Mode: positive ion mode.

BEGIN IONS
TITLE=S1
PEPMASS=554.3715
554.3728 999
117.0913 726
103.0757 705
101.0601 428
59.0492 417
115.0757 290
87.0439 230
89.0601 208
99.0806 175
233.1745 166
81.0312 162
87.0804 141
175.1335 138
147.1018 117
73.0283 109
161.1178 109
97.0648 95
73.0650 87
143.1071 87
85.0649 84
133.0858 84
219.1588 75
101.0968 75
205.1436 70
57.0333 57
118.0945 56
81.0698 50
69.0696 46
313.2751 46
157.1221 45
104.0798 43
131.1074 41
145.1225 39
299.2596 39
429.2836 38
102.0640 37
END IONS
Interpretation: By mass alone: 161.1178 C8H17O3+, 147.1018 C7H15O3+, 145.1225 C8H17O2+, 143.1071 C8H15O2+, 133.0858 C6H13O3+, 131.1074 C7H15O2+, 117.0913 C6H13O2+, 115.0757 C6H11O2+, 103.0757 C5H11O2+, 101.0968 C6H13O+, 101.0601 C5H9O2+, 99.0806 C6H11O+, 97.0648 C6H9O+, 89.0601 C4H9O2+, 87.0804 C5H11O+, 87.0439 C4H7O2+, 85.0649 C5H9O+, 81.0698 C6H9+, 73.0650 C4H9O+, 73.0283 C3H5O2+, 69.0696 C5H9+, 59.0492 C3H7O+, 57.0333 C3H5O+. Possible markers: 89.0601 (polyethylene glycol unit). Candidate ion formulas, none certain: C27H56NO8S+, score 0.10. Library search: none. RT = 1723 s

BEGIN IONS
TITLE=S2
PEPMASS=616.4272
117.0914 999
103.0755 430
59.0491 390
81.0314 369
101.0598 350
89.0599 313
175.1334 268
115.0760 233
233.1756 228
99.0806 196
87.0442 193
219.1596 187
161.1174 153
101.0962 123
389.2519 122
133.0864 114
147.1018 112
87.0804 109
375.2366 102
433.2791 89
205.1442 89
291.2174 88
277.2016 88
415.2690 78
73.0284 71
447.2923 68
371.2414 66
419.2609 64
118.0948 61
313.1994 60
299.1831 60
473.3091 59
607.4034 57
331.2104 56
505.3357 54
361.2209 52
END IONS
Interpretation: By mass alone: 161.1174 C8H17O3+, 147.1018 C7H15O3+, 133.0864 C6H13O3+, 117.0914 C6H13O2+, 115.0760 C6H11O2+, 103.0755 C5H11O2+, 101.0962 C6H13O+, 101.0598 C5H9O2+, 99.0806 C6H11O+, 89.0599 C4H9O2+, 87.0804 C5H11O+, 87.0442 C4H7O2+, 73.0284 C3H5O2+, 59.0491 C3H7O+. Possible markers: 89.0599 (polyethylene glycol unit). Formula: undetermined. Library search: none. RT = 1723 s

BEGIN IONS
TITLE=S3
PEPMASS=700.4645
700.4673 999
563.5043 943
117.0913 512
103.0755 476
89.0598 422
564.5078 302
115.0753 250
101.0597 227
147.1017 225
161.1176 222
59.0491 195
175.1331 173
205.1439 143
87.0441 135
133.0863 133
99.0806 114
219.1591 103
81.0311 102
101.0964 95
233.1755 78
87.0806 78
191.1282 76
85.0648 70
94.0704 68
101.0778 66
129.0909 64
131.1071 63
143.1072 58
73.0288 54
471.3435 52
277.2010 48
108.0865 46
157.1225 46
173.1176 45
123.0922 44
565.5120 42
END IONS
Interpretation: By mass alone: 161.1176 C8H17O3+, 147.1017 C7H15O3+, 143.1072 C8H15O2+, 133.0863 C6H13O3+, 131.1071 C7H15O2+, 129.0909 C7H13O2+, 117.0913 C6H13O2+, 115.0753 C6H11O2+, 103.0755 C5H11O2+, 101.0964 C6H13O+, 101.0597 C5H9O2+, 99.0806 C6H11O+, 89.0598 C4H9O2+, 87.0806 C5H11O+, 87.0441 C4H7O2+, 85.0648 C5H9O+, 73.0288 C3H5O2+, 59.0491 C3H7O+. Possible markers: 89.0598 (polyethylene glycol unit). Formula: undetermined. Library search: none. RT = 1730 s

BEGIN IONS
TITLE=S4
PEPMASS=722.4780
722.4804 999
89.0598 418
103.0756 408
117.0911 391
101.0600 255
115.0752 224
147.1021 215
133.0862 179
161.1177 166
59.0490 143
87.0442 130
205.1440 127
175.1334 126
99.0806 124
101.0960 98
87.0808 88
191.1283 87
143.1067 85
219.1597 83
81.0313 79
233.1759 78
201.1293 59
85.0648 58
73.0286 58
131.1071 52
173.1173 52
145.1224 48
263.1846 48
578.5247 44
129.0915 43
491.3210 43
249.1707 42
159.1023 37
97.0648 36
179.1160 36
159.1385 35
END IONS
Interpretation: By mass alone: 173.1173 C9H17O3+, 161.1177 C8H17O3+, 159.1385 C9H19O2+, 159.1023 C8H15O3+, 147.1021 C7H15O3+, 145.1224 C8H17O2+, 143.1067 C8H15O2+, 133.0862 C6H13O3+, 131.1071 C7H15O2+, 129.0915 C7H13O2+, 117.0911 C6H13O2+, 115.0752 C6H11O2+, 103.0756 C5H11O2+, 101.0960 C6H13O+, 101.0600 C5H9O2+, 99.0806 C6H11O+, 97.0648 C6H9O+, 89.0598 C4H9O2+, 87.0808 C5H11O+, 87.0442 C4H7O2+, 85.0648 C5H9O+, 73.0286 C3H5O2+, 59.0490 C3H7O+. Possible markers: 133.0862 (polyethylene glycol unit), 89.0598 (polyethylene glycol unit). Formula: undetermined. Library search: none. RT = 1706 s

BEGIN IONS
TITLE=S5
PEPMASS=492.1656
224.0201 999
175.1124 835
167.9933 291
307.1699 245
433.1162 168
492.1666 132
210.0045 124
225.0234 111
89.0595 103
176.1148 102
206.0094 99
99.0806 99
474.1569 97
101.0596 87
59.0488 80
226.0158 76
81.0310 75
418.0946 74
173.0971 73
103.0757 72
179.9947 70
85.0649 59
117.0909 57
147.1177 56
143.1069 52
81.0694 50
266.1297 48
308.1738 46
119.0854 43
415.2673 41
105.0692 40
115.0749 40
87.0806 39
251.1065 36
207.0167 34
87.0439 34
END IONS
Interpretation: By mass alone: 147.1177 C11H15+, 143.1069 C8H15O2+, 117.0909 C6H13O2+, 103.0757 C5H11O2+, 101.0596 C5H9O2+, 99.0806 C6H11O+, 89.0595 C4H9O2+, 85.0649 C5H9O+, 81.0694 C6H9+, 59.0488 C3H7O+. Formula: undetermined. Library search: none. RT = 1719 s

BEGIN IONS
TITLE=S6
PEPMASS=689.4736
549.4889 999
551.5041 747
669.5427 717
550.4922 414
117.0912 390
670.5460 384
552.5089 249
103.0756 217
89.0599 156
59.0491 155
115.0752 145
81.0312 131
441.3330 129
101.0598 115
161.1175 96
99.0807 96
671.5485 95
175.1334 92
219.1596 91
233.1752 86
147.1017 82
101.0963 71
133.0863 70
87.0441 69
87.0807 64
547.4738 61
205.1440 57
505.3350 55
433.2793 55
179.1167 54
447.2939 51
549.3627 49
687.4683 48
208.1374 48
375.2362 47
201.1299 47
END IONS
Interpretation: By mass alone: 161.1175 C8H17O3+, 147.1017 C7H15O3+, 133.0863 C6H13O3+, 117.0912 C6H13O2+, 115.0752 C6H11O2+, 103.0756 C5H11O2+, 101.0963 C6H13O+, 101.0598 C5H9O2+, 99.0807 C6H11O+, 89.0599 C4H9O2+, 87.0807 C5H11O+, 87.0441 C4H7O2+, 59.0491 C3H7O+. Possible markers: 89.0599 (polyethylene glycol unit). Formula: undetermined. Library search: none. RT = 1729 s

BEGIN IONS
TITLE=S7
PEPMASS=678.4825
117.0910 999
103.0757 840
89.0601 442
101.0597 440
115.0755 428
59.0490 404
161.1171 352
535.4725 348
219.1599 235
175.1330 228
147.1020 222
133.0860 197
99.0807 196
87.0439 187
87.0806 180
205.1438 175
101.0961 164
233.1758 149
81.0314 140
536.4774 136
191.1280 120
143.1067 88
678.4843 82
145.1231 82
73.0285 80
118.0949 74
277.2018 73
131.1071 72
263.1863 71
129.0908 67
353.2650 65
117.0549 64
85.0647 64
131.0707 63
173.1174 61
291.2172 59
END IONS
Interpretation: By mass alone: 173.1174 C9H17O3+, 161.1171 C8H17O3+, 147.1020 C7H15O3+, 145.1231 C8H17O2+, 143.1067 C8H15O2+, 133.0860 C6H13O3+, 131.1071 C7H15O2+, 131.0707 C6H11O3+, 117.0910 C6H13O2+, 117.0549 C5H9O3+, 115.0755 C6H11O2+, 103.0757 C5H11O2+, 101.0961 C6H13O+, 101.0597 C5H9O2+, 99.0807 C6H11O+, 89.0601 C4H9O2+, 87.0806 C5H11O+, 87.0439 C4H7O2+, 85.0647 C5H9O+, 73.0285 C3H5O2+, 59.0490 C3H7O+. Possible markers: 133.0860 (polyethylene glycol unit), 89.0601 (polyethylene glycol unit). Formula: undetermined. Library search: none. RT = 1732 s

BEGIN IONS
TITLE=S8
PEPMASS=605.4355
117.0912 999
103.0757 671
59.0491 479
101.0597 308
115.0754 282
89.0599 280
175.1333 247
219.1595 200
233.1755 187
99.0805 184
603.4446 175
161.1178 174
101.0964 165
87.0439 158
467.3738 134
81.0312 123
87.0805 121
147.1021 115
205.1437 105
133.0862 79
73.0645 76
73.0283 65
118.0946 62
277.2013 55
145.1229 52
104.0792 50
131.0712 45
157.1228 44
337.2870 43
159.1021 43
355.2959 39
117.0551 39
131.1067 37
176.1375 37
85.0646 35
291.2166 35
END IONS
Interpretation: By mass alone: 161.1178 C8H17O3+, 147.1021 C7H15O3+, 145.1229 C8H17O2+, 133.0862 C6H13O3+, 117.0912 C6H13O2+, 115.0754 C6H11O2+, 103.0757 C5H11O2+, 101.0964 C6H13O+, 101.0597 C5H9O2+, 99.0805 C6H11O+, 89.0599 C4H9O2+, 87.0805 C5H11O+, 87.0439 C4H7O2+, 73.0645 C4H9O+, 73.0283 C3H5O2+, 59.0491 C3H7O+. Possible markers: 89.0599 (polyethylene glycol unit). Candidate ion formulas, none certain: C31H61N2O9+, score 0.24. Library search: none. RT = 1731 s

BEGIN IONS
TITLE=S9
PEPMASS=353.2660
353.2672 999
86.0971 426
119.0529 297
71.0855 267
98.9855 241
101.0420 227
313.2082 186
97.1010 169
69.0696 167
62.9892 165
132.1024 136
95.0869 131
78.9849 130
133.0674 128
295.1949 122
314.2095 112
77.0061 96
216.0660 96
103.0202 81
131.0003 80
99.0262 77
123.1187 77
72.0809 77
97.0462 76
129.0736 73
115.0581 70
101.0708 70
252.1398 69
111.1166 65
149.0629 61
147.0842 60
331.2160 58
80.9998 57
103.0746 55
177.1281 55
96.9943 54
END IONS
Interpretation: By mass alone: 132.1024 C6H14NO2+, 111.1166 C8H15+, 101.0708 C4H9N2O+, 97.1010 C7H13+, 86.0971 C5H12N+, 72.0809 C4H10N+, 71.0855 C5H11+, 69.0696 C5H9+. Possible markers: 86.0971 (leucine or isoleucine immonium). Formula: undetermined. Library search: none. RT = 1741 s

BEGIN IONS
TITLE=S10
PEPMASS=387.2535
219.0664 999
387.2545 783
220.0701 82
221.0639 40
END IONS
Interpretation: Candidate ion formulas, none certain: C25H31N4+, score 0.09. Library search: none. RT = 1738 s

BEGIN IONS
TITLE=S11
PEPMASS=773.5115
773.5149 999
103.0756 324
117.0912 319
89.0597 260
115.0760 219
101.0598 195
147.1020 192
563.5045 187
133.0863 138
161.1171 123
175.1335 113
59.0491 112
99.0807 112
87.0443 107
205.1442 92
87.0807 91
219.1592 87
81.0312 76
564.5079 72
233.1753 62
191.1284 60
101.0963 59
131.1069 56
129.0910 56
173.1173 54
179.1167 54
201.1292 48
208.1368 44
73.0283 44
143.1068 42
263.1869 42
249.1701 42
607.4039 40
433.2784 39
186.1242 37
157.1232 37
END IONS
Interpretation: By mass alone: 173.1173 C9H17O3+, 161.1171 C8H17O3+, 157.1232 C9H17O2+, 147.1020 C7H15O3+, 143.1068 C8H15O2+, 133.0863 C6H13O3+, 131.1069 C7H15O2+, 129.0910 C7H13O2+, 117.0912 C6H13O2+, 115.0760 C6H11O2+, 103.0756 C5H11O2+, 101.0963 C6H13O+, 101.0598 C5H9O2+, 99.0807 C6H11O+, 89.0597 C4H9O2+, 87.0807 C5H11O+, 87.0443 C4H7O2+, 73.0283 C3H5O2+, 59.0491 C3H7O+. Possible markers: 133.0863 (polyethylene glycol unit), 89.0597 (polyethylene glycol unit). Formula: undetermined. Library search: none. RT = 1747 s

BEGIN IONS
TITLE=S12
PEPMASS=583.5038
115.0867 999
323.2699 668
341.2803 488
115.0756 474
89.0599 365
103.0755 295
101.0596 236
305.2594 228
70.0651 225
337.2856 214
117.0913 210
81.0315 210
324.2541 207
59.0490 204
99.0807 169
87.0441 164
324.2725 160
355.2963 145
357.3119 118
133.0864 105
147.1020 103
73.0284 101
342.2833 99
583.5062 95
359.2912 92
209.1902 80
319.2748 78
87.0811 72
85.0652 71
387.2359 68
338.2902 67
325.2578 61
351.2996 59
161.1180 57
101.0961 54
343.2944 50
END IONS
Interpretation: Tentatively 5-amino-2-(9-decanoyloxynonadecanoylamino)pentanoic acid, CCCCCCCCCCC(CCCCCCCC(=O)NC(CCCN)C(=O)O)OC(=O)CCCCCCCCC or a related isomer (C34H66N2O5, [M+H]+). RT = 1707 s.
Peak assignments: m/z 583.5062 C34H67N2O5+ precursor; m/z 359.2912 C19H39N2O4+; m/z 357.3119 C20H41N2O3+; m/z 355.2963 C20H39N2O3+; m/z 341.2803 C19H37N2O3+; m/z 337.2856 C20H37N2O2+; m/z 324.2541 C19H34NO3+; m/z 323.2699 C19H35N2O2+; m/z 319.2748 C20H35N2O+; m/z 305.2594 C19H33N2O+; m/z 209.1902 C14H25O+; m/z 161.1180 C8H17O3+; m/z 147.1020 C7H15O3+; m/z 115.0867 C5H11N2O+; m/z 115.0756 C6H11O2+; m/z 103.0755 C5H11O2+; m/z 101.0961 C6H13O+; m/z 101.0596 C5H9O2+; m/z 99.0807 C6H11O+; m/z 87.0811 C5H11O+; m/z 87.0441 C4H7O2+; m/z 85.0652 C5H9O+; m/z 73.0284 C3H5O2+; m/z 70.0651 C4H8N+; m/z 59.0490 C3H7O+

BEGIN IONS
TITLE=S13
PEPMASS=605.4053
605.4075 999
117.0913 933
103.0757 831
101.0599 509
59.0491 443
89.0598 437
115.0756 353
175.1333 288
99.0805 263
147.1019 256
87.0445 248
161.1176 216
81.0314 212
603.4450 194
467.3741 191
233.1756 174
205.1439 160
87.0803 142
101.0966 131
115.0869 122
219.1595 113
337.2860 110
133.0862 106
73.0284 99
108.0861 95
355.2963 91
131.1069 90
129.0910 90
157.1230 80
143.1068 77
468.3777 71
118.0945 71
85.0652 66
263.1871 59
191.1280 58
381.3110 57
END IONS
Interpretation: By mass alone: 161.1176 C8H17O3+, 157.1230 C9H17O2+, 147.1019 C7H15O3+, 143.1068 C8H15O2+, 133.0862 C6H13O3+, 131.1069 C7H15O2+, 129.0910 C7H13O2+, 117.0913 C6H13O2+, 115.0869 C5H11N2O+, 115.0756 C6H11O2+, 103.0757 C5H11O2+, 101.0966 C6H13O+, 101.0599 C5H9O2+, 99.0805 C6H11O+, 89.0598 C4H9O2+, 87.0803 C5H11O+, 87.0445 C4H7O2+, 85.0652 C5H9O+, 73.0284 C3H5O2+, 59.0491 C3H7O+. Possible markers: 89.0598 (polyethylene glycol unit). Candidate ion formulas, none certain: C35H57O8+, score 0.46. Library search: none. RT = 1752 s

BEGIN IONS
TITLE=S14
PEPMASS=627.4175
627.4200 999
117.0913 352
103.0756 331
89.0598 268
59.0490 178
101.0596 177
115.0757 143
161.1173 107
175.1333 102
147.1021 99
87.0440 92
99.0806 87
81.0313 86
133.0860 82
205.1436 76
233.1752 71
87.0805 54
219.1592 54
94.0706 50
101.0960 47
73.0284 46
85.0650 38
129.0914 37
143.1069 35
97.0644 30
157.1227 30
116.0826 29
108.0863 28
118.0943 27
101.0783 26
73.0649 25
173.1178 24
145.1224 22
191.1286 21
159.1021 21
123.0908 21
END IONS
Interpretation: By mass alone: 173.1178 C9H17O3+, 161.1173 C8H17O3+, 159.1021 C8H15O3+, 157.1227 C9H17O2+, 147.1021 C7H15O3+, 145.1224 C8H17O2+, 143.1069 C8H15O2+, 133.0860 C6H13O3+, 129.0914 C7H13O2+, 117.0913 C6H13O2+, 115.0757 C6H11O2+, 103.0756 C5H11O2+, 101.0960 C6H13O+, 101.0596 C5H9O2+, 99.0806 C6H11O+, 89.0598 C4H9O2+, 87.0805 C5H11O+, 87.0440 C4H7O2+, 85.0650 C5H9O+, 73.0649 C4H9O+, 73.0284 C3H5O2+, 59.0490 C3H7O+. Possible markers: 133.0860 (polyethylene glycol unit), 89.0598 (polyethylene glycol unit). Formula: undetermined. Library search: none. RT = 1725 s

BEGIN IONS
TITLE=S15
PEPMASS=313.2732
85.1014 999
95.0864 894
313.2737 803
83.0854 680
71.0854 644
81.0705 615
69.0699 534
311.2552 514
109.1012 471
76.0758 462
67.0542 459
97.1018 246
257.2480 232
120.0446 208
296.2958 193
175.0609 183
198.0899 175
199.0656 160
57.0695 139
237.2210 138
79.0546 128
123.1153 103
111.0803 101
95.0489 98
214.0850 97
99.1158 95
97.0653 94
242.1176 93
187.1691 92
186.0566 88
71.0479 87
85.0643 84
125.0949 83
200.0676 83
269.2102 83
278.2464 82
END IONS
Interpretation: A weak lead: MG 16:0, C19H38O4, [M+H-H2O]+. RT = 1708 s.
Peak assignments: m/z 313.2737 C19H37O3+ precursor; m/z 257.2480 C16H33O2+; m/z 237.2210 C16H29O+; m/z 187.1691 C11H23O2+; m/z 111.0803 C7H11O+; m/z 109.1012 C8H13+; m/z 97.1018 C7H13+; m/z 97.0653 C6H9O+; m/z 95.0864 C7H11+; m/z 95.0489 C6H7O+; m/z 85.1014 C6H13+; m/z 85.0643 C5H9O+; m/z 83.0854 C6H11+; m/z 81.0705 C6H9+; m/z 79.0546 C6H7+; m/z 71.0854 C5H11+; m/z 69.0699 C5H9+; m/z 67.0542 C5H7+; m/z 57.0695 C4H9+

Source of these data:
Species: Streptomyces
MS platform: maXis
Preparation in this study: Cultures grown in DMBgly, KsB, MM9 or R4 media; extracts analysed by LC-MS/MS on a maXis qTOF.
This injection: strain: SW4; medium: R4
Data set: Dataset Creation from GNPS Molcular Networking - Pseudomonas, streptomycetes, and Nocardia spp.
Repository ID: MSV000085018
